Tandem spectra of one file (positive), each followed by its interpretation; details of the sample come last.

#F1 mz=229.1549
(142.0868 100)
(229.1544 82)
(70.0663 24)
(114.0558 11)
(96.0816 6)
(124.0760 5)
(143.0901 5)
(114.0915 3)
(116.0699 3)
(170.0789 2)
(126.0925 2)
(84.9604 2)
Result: Tentatively Tmap, CC(C(=O)N1CCCC1C(=O)[O-])[N+](C)(C)C (C11H21N2O3, [M]+). (p = 0.68). Elutes at 0.8 min.
Fragment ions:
229.1544 C11H21N2O3+ precursor
142.0868 C7H12NO2+
124.0760 C7H10NO+
114.0558 C5H8NO2+
96.0816 C6H10N+
70.0663 C4H8N+
Candidates, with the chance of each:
Tmap, CC(C(=O)N1CCCC1C(=O)[O-])[N+](C)(C)C as [M]+ 68%
C[N+](C)(C)CCC(=O)N1CCCC1C(=O)O as [M]+ (in silico) 3%
other 29%

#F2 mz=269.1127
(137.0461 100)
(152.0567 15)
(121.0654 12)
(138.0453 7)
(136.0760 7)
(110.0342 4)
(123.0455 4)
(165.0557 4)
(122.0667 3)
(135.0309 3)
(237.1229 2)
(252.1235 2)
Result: Tentative composition C12H17N2O5+. This scan alone may not settle the call. Elutes at 0.9 min.

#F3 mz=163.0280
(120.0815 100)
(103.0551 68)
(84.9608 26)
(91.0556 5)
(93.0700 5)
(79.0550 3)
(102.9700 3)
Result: No annotation. Elutes at 1.0 min.

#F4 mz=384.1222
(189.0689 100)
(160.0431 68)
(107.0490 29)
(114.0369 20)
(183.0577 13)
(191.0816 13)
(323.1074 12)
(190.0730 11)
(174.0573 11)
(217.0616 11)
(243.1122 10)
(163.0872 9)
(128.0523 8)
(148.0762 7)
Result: [M+H]+ of C16H21N3O6S; a weak lead is amoxicilloic acid, CC1(C)SC(C(NC(=O)C(N)c2ccc(O)cc2)C(=O)O)NC1C(=O)O or something close to it. (p = 0.59). Elutes at 1.1 min.
Fragment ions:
323.1074 C15H19N2O4S+
217.0616 C11H9N2O3+
191.0816 C10H11N2O2+
189.0689 C7H13N2O2S+
163.0872 C9H11N2O+
160.0431 C6H10NO2S+
148.0762 C9H10NO+
128.0523 C6H10NS+
114.0369 C5H8NS+
107.0490 C7H7O+
Candidates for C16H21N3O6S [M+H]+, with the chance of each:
amoxicilloic acid, CC1(C)SC(C(NC(=O)C(N)c2ccc(O)cc2)C(=O)O)NC1C(=O)O 59%
other 41%

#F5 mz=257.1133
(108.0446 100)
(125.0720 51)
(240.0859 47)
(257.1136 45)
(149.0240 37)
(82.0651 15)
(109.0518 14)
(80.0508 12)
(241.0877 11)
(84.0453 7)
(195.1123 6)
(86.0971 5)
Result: Tentatively 1-(beta-Ribofuranosyl)-1,4-dihydronicotinamide, NC(=O)C1=CN(C2OC(CO)C(O)C2O)C=CC1 (C11H16N2O5, [M+H]+). (p = 0.56). Elutes at 1.2 min.
Fragment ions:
257.1136 C11H17N2O5+ precursor
149.0240 C8H5O3+
125.0720 C6H9N2O+
109.0518 C6H7NO+•
108.0446 C6H6NO+
86.0971 C5H12N+
84.0453 C4H6NO+
82.0651 C5H8N+
Candidates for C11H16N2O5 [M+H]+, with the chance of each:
1-(beta-Ribofuranosyl)-1,4-dihydronicotinamide, NC(=O)C1=CN(C2OC(CO)C(O)C2O)C=CC1 56%
NC(=O)C1=CN(C2(O)COC(CO)C2O)C=CC1 3%
other 41%

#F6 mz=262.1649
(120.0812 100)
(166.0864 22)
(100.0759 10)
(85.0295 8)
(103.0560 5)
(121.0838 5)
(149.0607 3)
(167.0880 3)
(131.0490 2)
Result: Tentatively the lipid CAR 5:0;O (C12H23NO5, [M+H]+). This scan alone may not settle the call. (p = 0.53). Elutes at 1.2 min.
Fragment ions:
166.0864 C9H12NO2+
120.0812 C8H10N+
100.0759 C5H10NO+
85.0295 C4H5O2+

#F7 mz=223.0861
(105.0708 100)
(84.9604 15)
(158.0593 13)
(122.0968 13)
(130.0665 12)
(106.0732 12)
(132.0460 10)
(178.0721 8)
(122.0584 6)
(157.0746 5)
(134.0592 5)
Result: Small ions: 105.0708 C8H9+. Elutes at 1.6 min.

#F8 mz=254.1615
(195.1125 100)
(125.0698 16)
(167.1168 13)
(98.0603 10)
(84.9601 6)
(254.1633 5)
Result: Tentative composition C11H20N5O2+. (p = 0.53). Elutes at 1.7 min.
Fragment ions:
254.1633 C11H20N5O2+ precursor
195.1125 C10H15N2O2+
167.1168 C7H13N5+•
98.0603 C5H8NO+
Candidates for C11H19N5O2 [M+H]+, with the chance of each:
Verpacamide A, NC(N)=NCCCC1NC(=O)C2CCCN2C1=O 43%
other 57%

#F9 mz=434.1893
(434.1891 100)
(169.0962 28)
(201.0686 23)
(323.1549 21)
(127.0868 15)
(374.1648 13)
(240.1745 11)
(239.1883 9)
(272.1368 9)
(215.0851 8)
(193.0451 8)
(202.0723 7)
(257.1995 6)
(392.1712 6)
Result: Likely formula C17H31N5O4S2 ([M+H]+, ion C17H32N5O4S2+). This scan alone may not settle the call. (p = 0.81). Elutes at 1.8 min.
Fragment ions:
434.1891 C17H32N5O4S2+ precursor
323.1549 C15H23N4O2S+
272.1368 C10H18N5O4+
201.0686 C6H11N5OS+•
169.0962 C6H11N5O+•
127.0868 C6H11N2O+

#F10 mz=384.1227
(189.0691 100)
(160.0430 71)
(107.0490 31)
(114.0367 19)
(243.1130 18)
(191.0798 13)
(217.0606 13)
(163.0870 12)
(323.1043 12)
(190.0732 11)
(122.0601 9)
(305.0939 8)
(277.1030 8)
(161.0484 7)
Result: [M+H]+ of C16H21N3O6S; a weak lead is amoxicilloic acid, CC1(C)SC(C(NC(=O)C(N)c2ccc(O)cc2)C(=O)O)NC1C(=O)O or something close to it. (p = 0.59). Elutes at 1.9 min.
Fragment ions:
243.1130 C14H15N2O2+
217.0606 C11H9N2O3+
189.0691 C7H13N2O2S+
163.0870 C9H11N2O+
160.0430 C6H10NO2S+
122.0601 C7H8NO+
114.0367 C5H8NS+
107.0490 C7H7O+
Candidates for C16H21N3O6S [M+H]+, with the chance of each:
amoxicilloic acid, CC1(C)SC(C(NC(=O)C(N)c2ccc(O)cc2)C(=O)O)NC1C(=O)O 59%
other 41%

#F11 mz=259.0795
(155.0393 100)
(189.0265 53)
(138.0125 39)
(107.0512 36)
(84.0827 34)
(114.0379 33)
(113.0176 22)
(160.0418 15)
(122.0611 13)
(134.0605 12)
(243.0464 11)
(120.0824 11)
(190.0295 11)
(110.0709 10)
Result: Likely formula C8H14N6S2 ([M+H]+, ion C8H15N6S2+). Class: Azoles. (p = 0.83). Elutes at 3.0 min.
Fragment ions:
189.0265 C5H9N4S2+
155.0393 C5H7N4S+
138.0125 C5H4N3S+
114.0379 C5H8NS+
113.0176 C4H5N2S+
110.0709 C5H8N3+
Candidates, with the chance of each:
N=C(N)CCSCc1csc(N=C(N)N)n1 as [M+H]+ 16%
CCOC(C)C(C=NNC(N)=S)=NNC(N)=S as [M+H-H2O]+ 8%
other 76%

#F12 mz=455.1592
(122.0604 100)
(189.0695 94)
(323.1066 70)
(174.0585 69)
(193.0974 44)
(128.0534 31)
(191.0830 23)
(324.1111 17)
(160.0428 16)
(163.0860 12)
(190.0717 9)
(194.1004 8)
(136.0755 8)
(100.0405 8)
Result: Likely formula C19H26N4O7S ([M+H]+, ion C19H27N4O7S+). Class: Carboxylic acids and derivatives. (p = 0.82). Elutes at 3.0 min.
Fragment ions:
323.1066 C15H19N2O4S+
193.0974 C10H13N2O2+
174.0585 C7H12NO2S+
160.0428 C6H10NO2S+
136.0755 C8H10NO+
128.0534 C6H10NS+
122.0604 C7H8NO+
100.0405 C4H6NO2+
Candidates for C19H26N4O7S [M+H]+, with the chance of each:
CC(N)C(=O)NC(C(=O)NC(C(=O)O)C1NC(C(=O)O)C(C)(C)S1)c1ccc(O)cc1 (in silico) 10%
other 90%

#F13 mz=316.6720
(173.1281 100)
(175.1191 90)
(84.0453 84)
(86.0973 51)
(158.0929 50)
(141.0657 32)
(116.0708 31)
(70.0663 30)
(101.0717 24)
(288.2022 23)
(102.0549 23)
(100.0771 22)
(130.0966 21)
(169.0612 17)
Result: Small ions: 116.0708 C5H10NO2+, 102.0549 C4H8NO2+, 101.0717 C4H9N2O+, 86.0973 C5H12N+. Possible markers: 86.0973 (leucine or isoleucine immonium). Elutes at 3.0 min.

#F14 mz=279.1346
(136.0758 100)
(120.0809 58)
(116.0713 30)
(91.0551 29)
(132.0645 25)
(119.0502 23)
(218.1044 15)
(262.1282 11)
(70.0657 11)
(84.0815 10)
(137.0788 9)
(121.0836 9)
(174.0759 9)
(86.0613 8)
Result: [M+H]+ of C14H18N2O4; a weak lead is tyrosyl-proline, NC(Cc1ccc(O)cc1)C(=O)N1CCCC1C(=O)O or something close to it. (p = 0.53). Elutes at 3.0 min.
Fragment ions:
174.0759 C7H12NO4+
136.0758 C8H10NO+
120.0809 C8H10N+
119.0502 C8H7O+
116.0713 C5H10NO2+
91.0551 C7H7+
84.0815 C5H10N+
70.0657 C4H8N+
Candidates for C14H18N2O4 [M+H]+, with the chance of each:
tyrosyl-proline, NC(Cc1ccc(O)cc1)C(=O)N1CCCC1C(=O)O 53%
NC(Cc1ccccc1)C(=O)N1CC(O)CC1C(=O)O 4%
other 43%

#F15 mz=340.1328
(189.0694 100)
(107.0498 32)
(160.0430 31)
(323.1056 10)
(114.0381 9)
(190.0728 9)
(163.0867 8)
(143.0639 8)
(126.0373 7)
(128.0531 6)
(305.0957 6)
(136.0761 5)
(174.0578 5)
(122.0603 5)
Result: Tentatively CC1(C)SC(CNC(=O)C(N)c2ccc(O)cc2)NC1C(=O)O (C15H21N3O4S, [M+H]+). Class: Carboxylic acids and derivatives. (p = 0.63). Elutes at 3.0 min.
Fragment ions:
323.1056 C15H19N2O4S+
305.0957 C15H17N2O3S+
189.0694 C7H13N2O2S+
174.0578 C7H12NO2S+
163.0867 C9H11N2O+
160.0430 C6H10NO2S+
143.0639 C6H11N2S+
136.0761 C8H10NO+
128.0531 C6H10NS+
126.0373 C6H8NS+
122.0603 C7H8NO+
114.0381 C5H8NS+
107.0498 C7H7O+
Candidates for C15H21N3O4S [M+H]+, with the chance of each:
CC1(C)SC(CNC(=O)C(N)c2ccc(O)cc2)NC1C(=O)O 63%
other 37%

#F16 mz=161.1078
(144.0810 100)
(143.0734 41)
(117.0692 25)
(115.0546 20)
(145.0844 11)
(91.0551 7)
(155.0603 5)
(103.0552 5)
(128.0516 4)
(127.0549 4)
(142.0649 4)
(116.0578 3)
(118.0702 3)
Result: Likely Tryptamine, NCCc1c[nH]c2ccccc12 (C10H12N2, [M+H]+). Class: Indoles and derivatives. (p = 0.83). Elutes at 3.0 min.
Fragment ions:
144.0810 C10H10N+
143.0734 C10H9N+•
115.0546 C9H7+
103.0552 C8H7+
91.0551 C7H7+
Candidates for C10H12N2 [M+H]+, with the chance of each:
Tryptamine, NCCc1c[nH]c2ccccc12 83%
other 17%

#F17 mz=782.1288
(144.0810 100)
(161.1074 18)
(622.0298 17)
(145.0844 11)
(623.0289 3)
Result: Small ions: 161.1074 C10H13N2+, 144.0810 C10H10N+. Elutes at 3.0 min.

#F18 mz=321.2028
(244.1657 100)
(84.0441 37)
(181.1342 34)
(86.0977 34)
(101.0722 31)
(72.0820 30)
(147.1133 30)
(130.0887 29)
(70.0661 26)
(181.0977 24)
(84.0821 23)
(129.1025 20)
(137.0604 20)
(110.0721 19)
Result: Small ions: 147.1133 C6H15N2O2+, 129.1025 C6H13N2O+, 84.0441 C4H6NO+. Possible markers: 84.0441 (glutamate or glutamine fragment). Elutes at 3.1 min.

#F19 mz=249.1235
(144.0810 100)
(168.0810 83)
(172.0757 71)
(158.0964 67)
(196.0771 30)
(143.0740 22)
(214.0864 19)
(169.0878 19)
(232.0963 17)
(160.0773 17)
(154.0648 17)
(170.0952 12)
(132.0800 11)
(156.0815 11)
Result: Likely formula C13H16N2O3 ([M+H]+, ion C13H17N2O3+). (p = 0.82). Elutes at 3.1 min.
Fragment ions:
214.0864 C13H12NO2+
196.0771 C13H10NO+
172.0757 C11H10NO+
168.0810 C12H10N+
158.0964 C11H12N+
156.0815 C11H10N+
154.0648 C11H8N+
144.0810 C10H10N+
143.0740 C10H9N+•
Candidates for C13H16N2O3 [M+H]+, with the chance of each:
2-amino-3-[2-(2-hydroxyethyl)-1H-indol-3-yl]propanoic acid, NC(Cc1c(CCO)[nH]c2ccccc12)C(=O)O 26%
NC(CC12COCC1Nc1ccccc12)C(=O)O 6%
NC(CC12CCOC1Nc1ccccc12)C(=O)O 4%
NC(CC12OCCC1Nc1ccccc12)C(=O)O 4%
other 60%

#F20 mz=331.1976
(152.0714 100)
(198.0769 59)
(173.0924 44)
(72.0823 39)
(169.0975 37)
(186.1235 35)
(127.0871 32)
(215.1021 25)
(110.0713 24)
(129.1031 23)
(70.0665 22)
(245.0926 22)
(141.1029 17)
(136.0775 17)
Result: [M+H]+ of C14H26N4O5; a weak lead is Val-Asn-Val, CC(C)C(N)C(=O)NC(CC(N)=O)C(=O)NC(C(=O)O)C(C)C or something close to it. (p = 0.51). Elutes at 3.1 min.
Fragment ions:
198.0769 C9H12NO4+
186.1235 C8H16N3O2+
173.0924 C7H13N2O3+
169.0975 C8H13N2O2+
152.0714 C8H10NO2+
141.1029 C7H13N2O+
129.1031 C6H13N2O+
127.0871 C6H11N2O+
110.0713 C5H8N3+
Candidates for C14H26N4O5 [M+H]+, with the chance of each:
Val-Asn-Val, CC(C)C(N)C(=O)NC(CC(N)=O)C(=O)NC(C(=O)O)C(C)C 32%
other 68%

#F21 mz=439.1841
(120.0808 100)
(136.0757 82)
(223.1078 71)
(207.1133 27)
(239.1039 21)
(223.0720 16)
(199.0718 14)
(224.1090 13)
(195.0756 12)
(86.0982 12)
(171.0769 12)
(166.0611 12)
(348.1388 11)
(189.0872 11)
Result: Tentative composition C19H27N4O8+. (p = 0.69). Elutes at 3.1 min.
Fragment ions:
239.1039 C11H15N2O4+
223.1078 C11H15N2O3+
223.0720 C10H11N2O4+
207.1133 C11H15N2O2+
199.0718 C8H11N2O4+
189.0872 C7H13N2O4+
171.0769 C7H11N2O3+
166.0611 C7H8N3O2+
136.0757 C8H10NO+
120.0808 C8H10N+
Candidates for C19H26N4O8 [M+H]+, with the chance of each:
NC(CCC(=O)O)C(=O)NC(CO)C(=O)NC(Cc1ccccc1)C(=O)NCC(=O)O (in silico) 17%
other 83%

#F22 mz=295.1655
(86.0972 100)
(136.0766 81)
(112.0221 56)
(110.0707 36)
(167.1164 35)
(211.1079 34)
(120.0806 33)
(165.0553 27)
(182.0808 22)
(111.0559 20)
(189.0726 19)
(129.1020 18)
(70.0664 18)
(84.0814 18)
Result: [M+H]+ of C15H22N2O4; a weak lead is H-Leu-Tyr-OH, CC(C)CC(N)C(=O)NC(Cc1ccc(O)cc1)C(=O)O or something close to it. (p = 0.61). Elutes at 3.2 min.
Fragment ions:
211.1079 C10H15N2O3+
182.0808 C9H12NO3+
165.0553 C9H9O3+
136.0766 C8H10NO+
129.1020 C6H13N2O+
120.0806 C8H10N+
111.0559 C5H7N2O+
86.0972 C5H12N+
84.0814 C5H10N+
Candidates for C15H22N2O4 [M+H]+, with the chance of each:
H-Leu-Tyr-OH, CC(C)CC(N)C(=O)NC(Cc1ccc(O)cc1)C(=O)O 37%
Ile-Tyr, CCC(C)C(N)C(=O)NC(Cc1ccc(O)cc1)C(=O)O 6%
other 57%

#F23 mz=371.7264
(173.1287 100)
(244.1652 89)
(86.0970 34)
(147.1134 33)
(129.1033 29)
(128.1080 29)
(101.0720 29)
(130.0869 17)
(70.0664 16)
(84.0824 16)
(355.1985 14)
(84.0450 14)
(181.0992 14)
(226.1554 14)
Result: Small ions: 147.1134 C6H15N2O2+, 130.0869 C6H12NO2+, 86.0970 C5H12N+, 84.0450 C4H6NO+. Possible markers: 86.0970 (leucine or isoleucine immonium). Elutes at 3.2 min.

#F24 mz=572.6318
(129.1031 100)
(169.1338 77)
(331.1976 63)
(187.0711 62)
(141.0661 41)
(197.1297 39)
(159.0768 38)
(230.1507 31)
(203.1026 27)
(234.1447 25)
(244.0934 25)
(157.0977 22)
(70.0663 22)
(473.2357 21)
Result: Small ions: 169.1338 C9H17N2O+, 159.0768 C6H11N2O3+, 157.0977 C7H13N2O2+, 141.0661 C6H9N2O2+, 129.1031 C6H13N2O+. Elutes at 3.2 min.

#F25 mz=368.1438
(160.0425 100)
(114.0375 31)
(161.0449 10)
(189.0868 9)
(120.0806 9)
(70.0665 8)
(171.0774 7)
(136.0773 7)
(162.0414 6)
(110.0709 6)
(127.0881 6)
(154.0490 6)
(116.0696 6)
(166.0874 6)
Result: Tentative composition C14H23N3NaO7+. Another ion of the same compound would help confirm this. Much of the strong signal is not assigned to this ion. Elutes at 3.3 min.

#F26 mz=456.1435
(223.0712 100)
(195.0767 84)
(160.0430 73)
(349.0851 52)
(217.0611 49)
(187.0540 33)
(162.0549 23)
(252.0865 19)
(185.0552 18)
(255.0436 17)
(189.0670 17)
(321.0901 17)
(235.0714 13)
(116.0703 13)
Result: Candidate ion formulas, none certain: C19H26N3O8S+ (score 0.84, explains 96%). The first would be C19H25N3O8S as [M+H]+. Under C19H26N3O8S+: fragment formulas: 349.0851 C16H17N2O5S+, 321.0901 C15H17N2O4S+, 255.0436 C10H11N2O4S+, 252.0865 C12H14NO5+, 235.0714 C11H11N2O4+, 223.0712 C10H11N2O4+, 217.0611 C11H9N2O3+, 195.0767 C9H11N2O3+, 189.0670 C10H9N2O2+, 185.0552 C7H9N2O4+, 162.0549 C9H8NO2+, 160.0430 C6H10NO2S+, 116.0703 C5H10NO2+. Elutes at 3.3 min.

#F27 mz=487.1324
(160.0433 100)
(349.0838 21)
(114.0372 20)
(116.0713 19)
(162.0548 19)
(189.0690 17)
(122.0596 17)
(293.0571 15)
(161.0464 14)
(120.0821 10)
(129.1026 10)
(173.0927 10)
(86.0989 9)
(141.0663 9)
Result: Small ions: 173.0927 C7H13N2O3+, 141.0663 C6H9N2O2+, 129.1026 C6H13N2O+, 116.0713 C5H10NO2+. Elutes at 3.3 min.

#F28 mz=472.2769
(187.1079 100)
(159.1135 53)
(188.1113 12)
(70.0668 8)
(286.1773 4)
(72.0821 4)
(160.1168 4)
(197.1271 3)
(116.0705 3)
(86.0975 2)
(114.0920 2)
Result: Tentative composition C21H38N5O7+. (p = 0.53). Elutes at 3.3 min.
Fragment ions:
286.1773 C13H24N3O4+
187.1079 C8H15N2O3+
159.1135 C7H15N2O2+

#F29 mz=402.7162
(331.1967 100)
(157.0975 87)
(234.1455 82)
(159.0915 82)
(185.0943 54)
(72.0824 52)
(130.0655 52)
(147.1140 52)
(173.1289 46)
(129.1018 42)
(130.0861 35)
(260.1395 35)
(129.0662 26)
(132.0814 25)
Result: Small ions: 173.1289 C8H17N2O2+, 159.0915 C10H11N2+, 157.0975 C7H13N2O2+, 132.0814 C9H10N+, 130.0655 C9H8N+, 129.0662 C5H9N2O2+. Possible markers: 159.0915 (tryptophan immonium), 130.0655 (indole methylene). Elutes at 3.3 min.

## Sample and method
Species: Acinonyx jubatus
Mass spectrometer: maXis
Preparation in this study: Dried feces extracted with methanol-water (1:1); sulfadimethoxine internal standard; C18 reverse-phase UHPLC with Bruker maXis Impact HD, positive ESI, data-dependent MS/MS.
Health: healthy
Treatment: original diet (Special Beef)
Method: C18 positive ESI maXis
Material: feces
Study: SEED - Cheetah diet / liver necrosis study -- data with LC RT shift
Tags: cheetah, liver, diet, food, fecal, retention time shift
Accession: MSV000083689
